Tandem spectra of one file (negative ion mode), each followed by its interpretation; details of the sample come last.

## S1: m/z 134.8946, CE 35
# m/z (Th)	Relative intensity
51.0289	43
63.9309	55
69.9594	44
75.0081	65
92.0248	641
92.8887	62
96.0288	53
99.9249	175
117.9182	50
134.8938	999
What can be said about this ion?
Reads as inorganic or metal-containing ion. A better scan would help confirm this. (p = 0.78) The spectrum may be mixed. Retention time: 8.1 min.

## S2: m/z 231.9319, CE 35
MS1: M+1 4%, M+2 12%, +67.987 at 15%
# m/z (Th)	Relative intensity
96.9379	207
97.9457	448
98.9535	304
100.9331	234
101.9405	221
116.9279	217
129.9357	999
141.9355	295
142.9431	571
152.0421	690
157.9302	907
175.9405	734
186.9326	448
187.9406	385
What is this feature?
Reads as inorganic or metal-containing ion. (p = 0.80). Retention time: 8.1 min.

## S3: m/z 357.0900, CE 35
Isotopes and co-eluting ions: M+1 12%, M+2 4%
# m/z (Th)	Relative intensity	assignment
78.9584	999	O3P- metaphosphate
96.9689	386	H2O4P- dihydrogen phosphate
357.0872	538	C11H22N2O7PS- (precursor)
What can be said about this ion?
Likely Phosphopantetheine, CC(C)(COP(=O)(O)O)C(O)C(=O)NCCC(=O)NCCS (C11H23N2O7PS, [M-H]-). (p = 0.81). Retention time: 8.0 min.
Candidates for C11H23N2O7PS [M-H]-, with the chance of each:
  Phosphopantetheine, CC(C)(COP(=O)(O)O)C(O)C(=O)NCCC(=O)NCCS 0.81
  none of these 0.19

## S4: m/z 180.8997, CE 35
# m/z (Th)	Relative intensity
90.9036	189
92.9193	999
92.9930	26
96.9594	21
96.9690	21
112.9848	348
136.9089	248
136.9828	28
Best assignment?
Reads as inorganic or metal-containing ion. (p = 0.80) The spectrum may be mixed. Retention time: 8.0 min.

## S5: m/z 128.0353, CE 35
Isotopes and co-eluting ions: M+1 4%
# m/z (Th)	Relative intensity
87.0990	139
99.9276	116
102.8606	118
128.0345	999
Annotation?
Composition C5H6NO3-; not identified further. Retention time: 8.0 min.

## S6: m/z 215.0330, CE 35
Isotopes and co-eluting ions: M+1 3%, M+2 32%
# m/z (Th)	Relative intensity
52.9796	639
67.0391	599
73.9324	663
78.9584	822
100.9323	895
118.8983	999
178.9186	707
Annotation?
Ion C5H12O7P-, likely [M-H]- of C5H13O7P; structure open. Much of the strong signal is not assigned to this ion. Retention time: 8.0 min.

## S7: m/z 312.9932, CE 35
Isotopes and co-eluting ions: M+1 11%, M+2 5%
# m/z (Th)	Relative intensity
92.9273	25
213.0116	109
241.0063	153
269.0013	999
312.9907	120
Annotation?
Ion C14H5N2O5S-, likely [M-H]- of C14H6N2O5S; structure open. (p = 0.72). Retention time: 8.1 min.

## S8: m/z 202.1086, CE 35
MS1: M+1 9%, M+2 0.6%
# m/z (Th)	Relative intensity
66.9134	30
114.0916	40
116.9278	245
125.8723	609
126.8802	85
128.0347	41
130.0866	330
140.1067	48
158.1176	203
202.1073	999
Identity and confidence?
Composition C9H16NO4-; not identified further. A better scan would help confirm this. Retention time: 8.0 min.

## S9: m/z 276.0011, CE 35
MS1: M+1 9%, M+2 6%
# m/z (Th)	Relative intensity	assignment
101.9405	27
102.9483	26
117.9354	25
124.0069	64	C2H6NO3S-
138.0011	36
163.9279	21
165.9957	55	C7H4NO2S-
181.0192	632	C8H7NO2S-•
184.8756	79
185.8834	215
193.7847	25
196.0426	999	C9H10NO2S- (SO3 lost)
229.8729	85
275.9990	220	C9H10NO5S2- (precursor)
What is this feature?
Tentatively 3-(methylthio)acetaminophen sulfate, CSc1cc(NC(C)=O)ccc1OS(=O)(=O)O or a related isomer (C9H11NO5S2, [M-H]-). Class: Organic sulfuric acids and derivatives. (p = 0.52). Retention time: 8.1 min.
Candidates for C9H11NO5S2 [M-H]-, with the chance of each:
  3-(methylthio)acetaminophen sulfate, CSc1cc(NC(C)=O)ccc1OS(=O)(=O)O 0.41
  none of these 0.59

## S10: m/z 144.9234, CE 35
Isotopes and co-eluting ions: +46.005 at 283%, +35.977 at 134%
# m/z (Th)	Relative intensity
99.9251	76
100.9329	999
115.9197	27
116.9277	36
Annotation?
Reads as inorganic or metal-containing ion. (p = 0.80). Retention time: 8.1 min.

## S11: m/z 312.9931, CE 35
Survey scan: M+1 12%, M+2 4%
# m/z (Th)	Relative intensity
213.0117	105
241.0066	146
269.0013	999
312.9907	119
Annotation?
Ion C14H5N2O5S-, likely [M-H]- of C14H6N2O5S; structure open. (p = 0.72). Retention time: 8.0 min.

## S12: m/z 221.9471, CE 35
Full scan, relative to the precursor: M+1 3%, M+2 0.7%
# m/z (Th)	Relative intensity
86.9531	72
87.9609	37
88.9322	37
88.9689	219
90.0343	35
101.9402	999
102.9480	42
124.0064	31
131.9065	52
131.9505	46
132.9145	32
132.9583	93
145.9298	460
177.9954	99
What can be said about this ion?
Reads as inorganic or metal-containing ion. (p = 0.80). Retention time: 8.1 min.

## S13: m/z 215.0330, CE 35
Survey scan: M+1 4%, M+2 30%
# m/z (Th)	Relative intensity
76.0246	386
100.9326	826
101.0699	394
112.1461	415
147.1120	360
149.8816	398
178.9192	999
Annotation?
Tentative composition C5H12O7P-. Much of the strong signal is not assigned to this ion. Retention time: 8.1 min.

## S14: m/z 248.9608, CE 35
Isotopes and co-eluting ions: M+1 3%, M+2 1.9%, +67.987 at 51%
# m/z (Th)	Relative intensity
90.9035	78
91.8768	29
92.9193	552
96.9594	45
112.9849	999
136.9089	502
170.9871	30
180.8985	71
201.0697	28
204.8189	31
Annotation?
Reads as inorganic or metal-containing ion. A better scan would help confirm this. (p = 0.78). Retention time: 8.0 min.

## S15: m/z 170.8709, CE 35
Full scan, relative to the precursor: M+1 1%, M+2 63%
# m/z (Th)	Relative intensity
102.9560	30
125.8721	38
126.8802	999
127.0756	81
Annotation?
Reads as inorganic or metal-containing ion. A better scan would help confirm this. (p = 0.78). Retention time: 8.1 min.

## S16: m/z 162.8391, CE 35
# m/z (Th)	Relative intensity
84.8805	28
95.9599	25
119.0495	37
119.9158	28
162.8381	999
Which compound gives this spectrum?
Reads as inorganic or metal-containing ion. (p = 0.65). Retention time: 8.0 min.

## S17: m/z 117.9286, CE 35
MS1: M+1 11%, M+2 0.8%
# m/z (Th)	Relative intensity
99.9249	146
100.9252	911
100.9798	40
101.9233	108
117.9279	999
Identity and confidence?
Reads as inorganic or metal-containing ion. A better scan would help confirm this. (p = 0.78). Retention time: 8.1 min.

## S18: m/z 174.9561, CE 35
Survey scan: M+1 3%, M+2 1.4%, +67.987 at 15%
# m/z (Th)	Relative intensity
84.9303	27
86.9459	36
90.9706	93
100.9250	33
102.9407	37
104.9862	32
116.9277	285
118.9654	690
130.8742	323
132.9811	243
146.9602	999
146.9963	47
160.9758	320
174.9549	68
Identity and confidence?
Probably not a sample metabolite as such: calcium adduct ion, CaC3H3O6-. (p = 0.89). Retention time: 8.1 min.

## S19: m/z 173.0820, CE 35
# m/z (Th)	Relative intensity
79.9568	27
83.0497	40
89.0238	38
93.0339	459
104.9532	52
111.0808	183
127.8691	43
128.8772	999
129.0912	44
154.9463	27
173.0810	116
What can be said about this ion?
Tentative composition C8H13O4-. Much of the strong signal is not assigned to this ion. The spectrum may be mixed. Retention time: 8.0 min.

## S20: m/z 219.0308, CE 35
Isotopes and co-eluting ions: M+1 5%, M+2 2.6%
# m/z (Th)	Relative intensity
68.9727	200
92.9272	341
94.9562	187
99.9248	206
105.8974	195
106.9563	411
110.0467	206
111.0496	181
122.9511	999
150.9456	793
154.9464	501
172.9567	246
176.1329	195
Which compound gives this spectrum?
Reads as inorganic or metal-containing ion. (p = 0.65). Retention time: 8.0 min.

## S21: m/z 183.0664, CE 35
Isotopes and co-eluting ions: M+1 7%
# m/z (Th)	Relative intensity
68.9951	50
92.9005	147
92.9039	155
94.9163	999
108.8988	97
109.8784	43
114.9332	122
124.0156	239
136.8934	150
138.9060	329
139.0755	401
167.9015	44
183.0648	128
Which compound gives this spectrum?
Tentative composition C9H11O4-. Much of the strong signal is not assigned to this ion. Retention time: 8.0 min.

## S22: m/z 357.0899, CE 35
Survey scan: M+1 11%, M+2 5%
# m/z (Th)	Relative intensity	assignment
53.0051	25
55.9638	22
68.9950	49
78.9584	999	O3P-
88.0227	26
92.9272	34
96.9689	405	H2O4P-
112.9848	153
131.1371	24
152.9439	28
284.9950	35
357.0869	558	C11H22N2O7PS- (precursor)
Identity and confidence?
Tentatively Phosphopantetheine, CC(C)(COP(=O)(O)O)C(O)C(=O)NCCC(=O)NCCS or a related isomer (C11H23N2O7PS, [M-H]-). (p = 0.52). Retention time: 8.1 min.
Candidates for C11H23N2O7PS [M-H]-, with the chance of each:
  Phosphopantetheine, CC(C)(COP(=O)(O)O)C(O)C(=O)NCCC(=O)NCCS 0.41
  4'-Phosphopantetheine, CC(C)(COO[PH](=O)O)C(O)C(=O)NCCC(=O)NCCS 0.04
  none of these 0.55

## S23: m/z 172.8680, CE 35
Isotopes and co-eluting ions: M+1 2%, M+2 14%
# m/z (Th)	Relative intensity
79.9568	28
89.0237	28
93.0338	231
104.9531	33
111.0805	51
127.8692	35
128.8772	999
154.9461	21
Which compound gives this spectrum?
Reads as inorganic or metal-containing ion. (p = 0.80). Retention time: 8.1 min.

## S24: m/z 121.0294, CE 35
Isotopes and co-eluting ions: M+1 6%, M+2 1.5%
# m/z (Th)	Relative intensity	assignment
63.0875	40
91.9115	33
92.0261	196	C6H4O-•
92.9527	28
117.9406	33
121.0287	999	C7H5O2- (precursor)
What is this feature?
Ion C7H5O2-, likely [M-H]- of C7H6O2; structure open. (p = 0.81). Retention time: 8.0 min.
Candidates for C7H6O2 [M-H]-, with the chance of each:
  4-hydroxybenzaldehyde, O=Cc1ccc(O)cc1 0.36
  2-Hydroxybenzaldehyde, O=Cc1ccccc1O 0.11
  none of these 0.53

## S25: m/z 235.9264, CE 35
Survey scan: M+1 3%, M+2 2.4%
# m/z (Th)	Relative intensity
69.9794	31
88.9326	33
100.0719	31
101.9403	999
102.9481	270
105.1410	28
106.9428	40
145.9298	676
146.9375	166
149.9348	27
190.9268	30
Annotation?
Reads as inorganic or metal-containing ion. (p = 0.80). Retention time: 8.1 min.

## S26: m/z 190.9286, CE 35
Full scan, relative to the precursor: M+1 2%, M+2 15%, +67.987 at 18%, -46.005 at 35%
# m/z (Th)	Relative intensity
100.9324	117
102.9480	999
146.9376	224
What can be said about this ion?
Reads as inorganic or metal-containing ion. (p = 0.80). Retention time: 8.1 min.

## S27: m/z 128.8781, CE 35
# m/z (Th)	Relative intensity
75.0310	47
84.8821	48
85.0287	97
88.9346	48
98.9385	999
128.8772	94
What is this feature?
Reads as inorganic or metal-containing ion. (p = 0.65) The spectrum may be mixed. Retention time: 8.1 min.

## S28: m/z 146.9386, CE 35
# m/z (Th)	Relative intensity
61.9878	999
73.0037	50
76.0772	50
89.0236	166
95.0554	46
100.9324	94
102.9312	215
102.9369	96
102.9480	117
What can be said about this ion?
No annotation. The spectrum may be mixed. Retention time: 8.1 min.

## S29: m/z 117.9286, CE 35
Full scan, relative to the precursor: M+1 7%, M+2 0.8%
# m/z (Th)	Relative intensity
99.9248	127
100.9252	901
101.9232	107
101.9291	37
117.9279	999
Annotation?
Reads as inorganic or metal-containing ion. A better scan would help confirm this. (p = 0.78). Retention time: 8.0 min.

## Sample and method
Organism or sample type: Homo sapiens
Acquired on: Thermo Fusion Tribrid Orbitrap
This injection: treatment: none (non-IBD control); material: colon biopsy; clinical group: non-IBD control; factor: Control; chromatography: Reversed phase; ACQUITY UPLC CSH C18 (100 x 1 mm, 1.7 um); sample source: Biopsy
Project: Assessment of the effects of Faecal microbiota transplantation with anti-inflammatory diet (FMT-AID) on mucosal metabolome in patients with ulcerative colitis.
